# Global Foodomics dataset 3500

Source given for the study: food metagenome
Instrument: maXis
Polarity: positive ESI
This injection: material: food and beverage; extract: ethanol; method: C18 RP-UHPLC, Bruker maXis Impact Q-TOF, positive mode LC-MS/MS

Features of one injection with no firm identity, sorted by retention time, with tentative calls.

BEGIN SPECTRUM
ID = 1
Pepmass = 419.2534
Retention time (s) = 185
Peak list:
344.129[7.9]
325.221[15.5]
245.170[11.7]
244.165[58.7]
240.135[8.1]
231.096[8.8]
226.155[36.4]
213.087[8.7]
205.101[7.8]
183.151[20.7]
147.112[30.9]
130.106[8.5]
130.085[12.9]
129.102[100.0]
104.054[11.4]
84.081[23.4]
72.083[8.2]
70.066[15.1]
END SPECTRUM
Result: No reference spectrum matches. Formula: undetermined. By mass alone: 147.112 C6H15N2O2+, 84.081 C5H10N+. Commonly read as 84.081 (lysine or pipecolate immonium), though other structures fit.

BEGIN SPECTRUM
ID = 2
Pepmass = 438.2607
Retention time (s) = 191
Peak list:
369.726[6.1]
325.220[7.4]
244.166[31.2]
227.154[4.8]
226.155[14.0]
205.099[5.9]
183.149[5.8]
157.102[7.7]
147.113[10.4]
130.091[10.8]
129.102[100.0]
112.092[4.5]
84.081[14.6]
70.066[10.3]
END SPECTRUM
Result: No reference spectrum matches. Formula: undetermined. By mass alone: 157.102 C12H13+, 84.081 C5H10N+, 70.066 C4H8N+.

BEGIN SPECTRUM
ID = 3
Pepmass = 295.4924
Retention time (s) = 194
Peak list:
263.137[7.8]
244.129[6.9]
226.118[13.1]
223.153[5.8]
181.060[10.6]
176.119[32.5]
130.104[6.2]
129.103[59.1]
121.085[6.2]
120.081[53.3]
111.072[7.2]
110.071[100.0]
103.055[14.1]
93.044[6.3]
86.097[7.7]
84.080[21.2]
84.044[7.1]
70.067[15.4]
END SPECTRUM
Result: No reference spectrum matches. Formula: undetermined. By mass alone: 93.044 C5H5N2+, 86.097 C5H12N+, 84.080 C5H10N+, 84.044 C4H6NO+. Commonly read as 84.080 (lysine or pipecolate immonium), though other structures fit.

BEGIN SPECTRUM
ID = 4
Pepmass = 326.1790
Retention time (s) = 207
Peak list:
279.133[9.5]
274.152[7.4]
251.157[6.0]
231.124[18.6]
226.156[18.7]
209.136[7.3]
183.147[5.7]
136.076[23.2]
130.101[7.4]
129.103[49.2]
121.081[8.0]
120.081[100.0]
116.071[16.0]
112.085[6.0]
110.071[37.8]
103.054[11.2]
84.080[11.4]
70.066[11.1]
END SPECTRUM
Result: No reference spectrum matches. Formula: undetermined. By mass alone: 136.076 C8H10NO+, 129.103 C6H13N2O+, 120.081 C8H10N+, 116.071 C5H10NO2+, 103.054 C8H7+, 70.066 C4H8N+. Commonly read as 136.076 (tyrosine immonium), 120.081 (phenylalanine immonium), though other structures fit.

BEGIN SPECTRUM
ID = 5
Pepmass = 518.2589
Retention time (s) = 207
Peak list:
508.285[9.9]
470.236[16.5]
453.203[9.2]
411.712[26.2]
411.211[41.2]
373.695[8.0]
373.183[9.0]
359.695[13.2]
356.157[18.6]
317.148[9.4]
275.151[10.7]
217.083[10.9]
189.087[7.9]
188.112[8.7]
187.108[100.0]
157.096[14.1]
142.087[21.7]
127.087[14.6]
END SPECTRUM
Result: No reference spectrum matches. Formula: undetermined. By mass alone: 142.087 C7H12NO2+, 127.087 C6H11N2O+.

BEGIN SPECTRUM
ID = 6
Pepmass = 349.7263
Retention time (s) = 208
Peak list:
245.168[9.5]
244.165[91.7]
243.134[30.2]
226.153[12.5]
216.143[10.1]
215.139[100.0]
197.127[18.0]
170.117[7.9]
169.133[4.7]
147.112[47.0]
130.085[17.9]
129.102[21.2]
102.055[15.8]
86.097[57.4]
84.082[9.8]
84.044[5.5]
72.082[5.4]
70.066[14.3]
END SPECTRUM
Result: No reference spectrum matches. Formula: undetermined. By mass alone: 147.112 C6H15N2O2+, 102.055 C4H8NO2+, 86.097 C5H12N+, 84.082 C5H10N+, 84.044 C4H6NO+, 72.082 C4H10N+, 70.066 C4H8N+. Commonly read as 86.097 (leucine or isoleucine immonium), though other structures fit.

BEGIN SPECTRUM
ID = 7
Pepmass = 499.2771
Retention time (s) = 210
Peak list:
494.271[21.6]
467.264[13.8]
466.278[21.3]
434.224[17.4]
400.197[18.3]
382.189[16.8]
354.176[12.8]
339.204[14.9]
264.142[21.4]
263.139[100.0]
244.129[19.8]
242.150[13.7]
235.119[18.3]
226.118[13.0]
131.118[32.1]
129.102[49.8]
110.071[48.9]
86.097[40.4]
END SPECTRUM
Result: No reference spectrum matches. Formula: undetermined. By mass alone: 131.118 C6H15N2O+, 86.097 C5H12N+. Commonly read as 86.097 (leucine or isoleucine immonium), though other structures fit.

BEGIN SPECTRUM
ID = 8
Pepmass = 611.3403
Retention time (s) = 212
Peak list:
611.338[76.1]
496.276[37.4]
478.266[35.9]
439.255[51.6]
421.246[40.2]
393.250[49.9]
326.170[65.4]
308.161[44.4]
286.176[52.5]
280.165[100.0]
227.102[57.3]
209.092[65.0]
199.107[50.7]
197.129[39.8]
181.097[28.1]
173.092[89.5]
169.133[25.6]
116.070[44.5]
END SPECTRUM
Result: Ion C28H47N6O9+, likely [M+H]+ of C28H46N6O9; structure open. Class: Polypeptides.
Ranked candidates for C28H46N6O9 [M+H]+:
  CCC(C)C(NC(=O)C(NC(=O)C1CCCN1C(=O)C(N)CCC(=O)O)C(C)C)C(=O)NCC(=O)N1CCCC1C(=O)O (in silico) (0.08)
  CC(C)CC(NC(=O)C(NC(=O)C1CCCN1C(=O)C(N)CCC(=O)O)C(C)C)C(=O)NCC(=O)N1CCCC1C(=O)O (in silico) (0.05)
  other (0.87)
Peaks:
  116.070 C5H10NO2+
  169.133 C9H17N2O+
  173.092 C7H13N2O3+
  181.097 C9H13N2O2+
  197.129 C10H17N2O2+
  199.107 C9H15N2O3+
  209.092 C10H13N2O3+
  227.102 C10H15N2O4+
  280.165 C14H22N3O3+
  286.176 C13H24N3O4+
  308.161 C15H22N3O4+
  326.170 C15H24N3O5+
  439.255 C21H35N4O6+
  478.266 C23H36N5O6+
  496.276 C23H38N5O7+
  611.338 precursor

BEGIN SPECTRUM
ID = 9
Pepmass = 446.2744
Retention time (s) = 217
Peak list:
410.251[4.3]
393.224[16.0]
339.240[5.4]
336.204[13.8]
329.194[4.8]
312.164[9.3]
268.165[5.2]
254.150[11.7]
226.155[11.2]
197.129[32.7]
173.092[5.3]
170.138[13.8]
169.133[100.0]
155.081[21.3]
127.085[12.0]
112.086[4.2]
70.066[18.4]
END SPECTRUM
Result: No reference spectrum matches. Formula: undetermined. By mass alone: 173.092 C7H13N2O3+, 70.066 C4H8N+. Commonly read as 70.066 (proline immonium), though other structures fit.

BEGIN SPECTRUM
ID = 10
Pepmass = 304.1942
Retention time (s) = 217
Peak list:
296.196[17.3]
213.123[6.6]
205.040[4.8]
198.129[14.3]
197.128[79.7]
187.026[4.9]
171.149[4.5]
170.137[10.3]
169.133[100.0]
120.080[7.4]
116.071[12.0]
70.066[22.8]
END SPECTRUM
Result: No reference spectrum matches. Formula: undetermined. By mass alone: 116.071 C5H10NO2+.

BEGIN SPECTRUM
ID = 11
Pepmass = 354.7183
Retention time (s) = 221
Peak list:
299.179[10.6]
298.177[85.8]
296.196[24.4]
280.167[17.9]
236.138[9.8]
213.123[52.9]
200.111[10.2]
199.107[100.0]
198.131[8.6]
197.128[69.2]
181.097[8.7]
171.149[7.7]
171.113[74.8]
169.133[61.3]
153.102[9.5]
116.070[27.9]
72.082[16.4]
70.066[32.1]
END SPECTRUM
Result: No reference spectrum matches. Formula: undetermined. By mass alone: 116.070 C5H10NO2+, 70.066 C4H8N+. Commonly read as 70.066 (proline immonium), though other structures fit.

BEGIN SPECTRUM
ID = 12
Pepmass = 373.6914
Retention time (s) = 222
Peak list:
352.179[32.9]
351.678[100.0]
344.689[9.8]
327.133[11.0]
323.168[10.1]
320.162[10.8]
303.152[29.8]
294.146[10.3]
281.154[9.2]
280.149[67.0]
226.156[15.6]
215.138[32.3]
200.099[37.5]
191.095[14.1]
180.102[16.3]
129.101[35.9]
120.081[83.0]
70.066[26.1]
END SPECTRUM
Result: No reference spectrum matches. Formula: undetermined. By mass alone: 120.081 C8H10N+. Commonly read as 120.081 (phenylalanine immonium), though other structures fit.

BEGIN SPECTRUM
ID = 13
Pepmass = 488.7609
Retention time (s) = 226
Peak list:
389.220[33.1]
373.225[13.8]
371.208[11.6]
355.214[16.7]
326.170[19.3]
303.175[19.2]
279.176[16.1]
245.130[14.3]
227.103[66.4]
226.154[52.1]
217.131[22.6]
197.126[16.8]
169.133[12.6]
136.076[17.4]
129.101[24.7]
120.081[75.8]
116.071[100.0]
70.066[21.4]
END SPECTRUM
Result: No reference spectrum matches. Formula: undetermined. By mass alone: 136.076 C8H10NO+, 120.081 C8H10N+, 116.071 C5H10NO2+. Commonly read as 136.076 (tyrosine immonium), 120.081 (phenylalanine immonium), though other structures fit.

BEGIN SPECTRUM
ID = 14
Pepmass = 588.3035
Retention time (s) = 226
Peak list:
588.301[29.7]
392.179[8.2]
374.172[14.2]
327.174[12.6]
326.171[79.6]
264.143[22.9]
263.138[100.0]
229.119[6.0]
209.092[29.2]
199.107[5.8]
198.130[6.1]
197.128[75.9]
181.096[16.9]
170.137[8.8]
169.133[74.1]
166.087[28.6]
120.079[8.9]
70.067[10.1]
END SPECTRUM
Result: Likely CC(C)C(NC(=O)C1CCCN1)C(=O)NC(CCC(=O)O)C(=O)N1CCCC1C(=O)NC(Cc1ccccc1)C(=O)O or a close isomer (C29H41N5O8, [M+H]+). Class: Polypeptides.
Ranked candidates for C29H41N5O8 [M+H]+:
  CC(C)C(NC(=O)C1CCCN1)C(=O)NC(CCC(=O)O)C(=O)N1CCCC1C(=O)NC(Cc1ccccc1)C(=O)O (0.79)
  other (0.21)
Peaks:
  166.087 C9H12NO2+
  169.133 C9H17N2O+
  197.128 C10H17N2O2+
  199.107 C9H15N2O3+
  209.092 C10H13N2O3+
  229.119 C10H17N2O4+
  263.138 C14H19N2O3+
  326.171 C15H24N3O5+
  588.301 precursor

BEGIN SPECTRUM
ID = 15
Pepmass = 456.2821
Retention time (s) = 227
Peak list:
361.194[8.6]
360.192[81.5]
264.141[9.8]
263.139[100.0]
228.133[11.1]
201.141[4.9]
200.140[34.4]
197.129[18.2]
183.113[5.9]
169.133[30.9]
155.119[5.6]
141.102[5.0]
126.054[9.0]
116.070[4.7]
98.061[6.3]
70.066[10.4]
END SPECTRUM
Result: Ion C21H38N5O6+, likely [M+H]+ of C21H37N5O6; structure open.
Peaks:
  98.061 C5H8NO+
  126.054 C6H8NO2+
  141.102 C7H13N2O+
  155.119 C8H15N2O+
  169.133 C9H17N2O+
  183.113 C9H15N2O2+
  197.129 C10H17N2O2+
  200.140 C9H18N3O2+
  228.133 C10H18N3O3+
  263.139 C14H19N2O3+
  360.192 C19H26N3O4+

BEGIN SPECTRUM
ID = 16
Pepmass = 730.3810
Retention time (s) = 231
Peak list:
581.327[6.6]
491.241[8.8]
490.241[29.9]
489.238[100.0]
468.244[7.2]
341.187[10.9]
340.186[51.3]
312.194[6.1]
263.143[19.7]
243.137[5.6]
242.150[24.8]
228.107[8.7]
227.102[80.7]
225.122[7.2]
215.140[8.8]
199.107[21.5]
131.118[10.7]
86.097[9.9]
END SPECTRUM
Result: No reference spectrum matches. Formula: undetermined. By mass alone: 131.118 C6H15N2O+, 86.097 C5H12N+.

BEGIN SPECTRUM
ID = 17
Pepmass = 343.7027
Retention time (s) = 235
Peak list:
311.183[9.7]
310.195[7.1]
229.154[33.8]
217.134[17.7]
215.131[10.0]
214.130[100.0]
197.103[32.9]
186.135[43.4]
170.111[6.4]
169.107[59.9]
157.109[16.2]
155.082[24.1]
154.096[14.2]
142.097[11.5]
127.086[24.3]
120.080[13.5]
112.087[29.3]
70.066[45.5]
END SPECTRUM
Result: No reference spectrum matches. Formula: undetermined. By mass alone: 142.097 C6H12N3O+, 120.080 C8H10N+, 70.066 C4H8N+. Commonly read as 70.066 (proline immonium), though other structures fit.

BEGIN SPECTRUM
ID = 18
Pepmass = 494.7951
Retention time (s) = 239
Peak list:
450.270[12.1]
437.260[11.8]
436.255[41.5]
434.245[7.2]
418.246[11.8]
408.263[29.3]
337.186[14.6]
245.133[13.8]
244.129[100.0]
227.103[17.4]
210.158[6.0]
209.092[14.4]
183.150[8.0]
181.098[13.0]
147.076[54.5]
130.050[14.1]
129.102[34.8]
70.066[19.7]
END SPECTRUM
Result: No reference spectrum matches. Formula: undetermined. By mass alone: 147.076 C5H11N2O3+, 130.050 C5H8NO3+, 70.066 C4H8N+. Commonly read as 70.066 (proline immonium), though other structures fit.

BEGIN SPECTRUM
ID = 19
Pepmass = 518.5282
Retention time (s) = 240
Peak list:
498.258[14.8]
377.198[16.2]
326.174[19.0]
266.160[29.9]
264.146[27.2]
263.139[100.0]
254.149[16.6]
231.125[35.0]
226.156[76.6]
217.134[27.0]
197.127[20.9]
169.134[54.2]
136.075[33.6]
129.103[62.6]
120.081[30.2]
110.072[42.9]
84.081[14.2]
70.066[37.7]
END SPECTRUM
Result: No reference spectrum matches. Formula: undetermined. By mass alone: 169.134 C9H17N2O+, 129.103 C6H13N2O+, 120.081 C8H10N+, 84.081 C5H10N+. Commonly read as 120.081 (phenylalanine immonium), though other structures fit.

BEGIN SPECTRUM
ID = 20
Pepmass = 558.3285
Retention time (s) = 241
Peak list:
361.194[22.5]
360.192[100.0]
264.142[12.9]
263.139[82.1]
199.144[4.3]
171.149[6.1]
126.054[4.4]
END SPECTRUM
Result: Likely CC(C)C(N)C(=O)NC(C(=O)N1CCCC1C(=O)N1CCCC1C(=O)NC(Cc1ccccc1)C(=O)O)C(C)C or a close isomer (C29H43N5O6, [M+H]+).
Ranked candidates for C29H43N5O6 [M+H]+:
  CC(C)C(N)C(=O)NC(C(=O)N1CCCC1C(=O)N1CCCC1C(=O)NC(Cc1ccccc1)C(=O)O)C(C)C (0.79)
  other (0.21)
Peaks:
  126.054 C6H8NO2+
  171.149 C9H19N2O+
  199.144 C10H19N2O2+
  263.139 C14H19N2O3+
  360.192 C19H26N3O4+

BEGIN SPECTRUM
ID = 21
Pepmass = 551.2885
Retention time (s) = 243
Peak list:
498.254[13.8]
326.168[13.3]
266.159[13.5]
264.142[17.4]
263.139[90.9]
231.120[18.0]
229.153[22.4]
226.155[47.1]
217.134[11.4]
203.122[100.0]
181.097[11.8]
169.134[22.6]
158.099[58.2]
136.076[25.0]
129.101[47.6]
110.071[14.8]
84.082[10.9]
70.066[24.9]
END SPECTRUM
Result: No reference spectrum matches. Formula: undetermined. By mass alone: 136.076 C8H10NO+, 110.071 C5H8N3+, 70.066 C4H8N+. Commonly read as 136.076 (tyrosine immonium), 70.066 (proline immonium), though other structures fit.

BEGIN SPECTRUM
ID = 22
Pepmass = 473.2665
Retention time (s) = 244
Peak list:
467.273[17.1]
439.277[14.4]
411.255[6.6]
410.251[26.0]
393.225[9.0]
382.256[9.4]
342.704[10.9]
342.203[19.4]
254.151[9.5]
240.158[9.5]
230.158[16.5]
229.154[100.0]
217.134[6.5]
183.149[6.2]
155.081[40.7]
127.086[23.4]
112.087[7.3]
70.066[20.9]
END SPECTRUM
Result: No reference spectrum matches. Formula: undetermined. Mass differences fit H2S to 439.277. By mass alone: 112.087 C5H10N3+, 70.066 C4H8N+. Commonly read as 70.066 (proline immonium), though other structures fit.

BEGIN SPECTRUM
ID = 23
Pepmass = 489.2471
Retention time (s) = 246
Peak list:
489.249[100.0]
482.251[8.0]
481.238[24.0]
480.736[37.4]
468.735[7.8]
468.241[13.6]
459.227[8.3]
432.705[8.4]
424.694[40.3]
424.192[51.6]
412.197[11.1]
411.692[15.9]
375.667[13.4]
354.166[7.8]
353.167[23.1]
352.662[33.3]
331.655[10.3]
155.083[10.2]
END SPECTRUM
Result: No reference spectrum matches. Formula: undetermined.

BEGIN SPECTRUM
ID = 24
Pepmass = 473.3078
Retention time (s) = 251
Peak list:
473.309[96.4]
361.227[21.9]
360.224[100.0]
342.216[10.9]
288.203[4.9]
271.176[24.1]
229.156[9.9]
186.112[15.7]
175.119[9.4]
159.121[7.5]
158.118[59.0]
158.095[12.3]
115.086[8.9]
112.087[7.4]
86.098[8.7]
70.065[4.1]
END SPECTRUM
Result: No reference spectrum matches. Formula: undetermined. By mass alone: 158.118 C8H16NO2+, 115.086 C5H11N2O+.

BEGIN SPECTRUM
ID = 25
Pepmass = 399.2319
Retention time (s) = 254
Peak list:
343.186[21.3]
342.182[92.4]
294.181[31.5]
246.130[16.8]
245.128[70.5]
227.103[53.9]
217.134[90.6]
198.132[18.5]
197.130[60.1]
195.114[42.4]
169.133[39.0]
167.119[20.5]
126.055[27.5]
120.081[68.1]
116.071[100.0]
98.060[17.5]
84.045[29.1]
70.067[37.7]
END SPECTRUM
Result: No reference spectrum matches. Formula: undetermined. By mass alone: 167.119 C9H15N2O+, 126.055 C6H8NO2+, 120.081 C8H10N+, 116.071 C5H10NO2+, 98.060 C5H8NO+, 84.045 C4H6NO+. Commonly read as 120.081 (phenylalanine immonium), 84.045 (glutamate or glutamine fragment), though other structures fit.
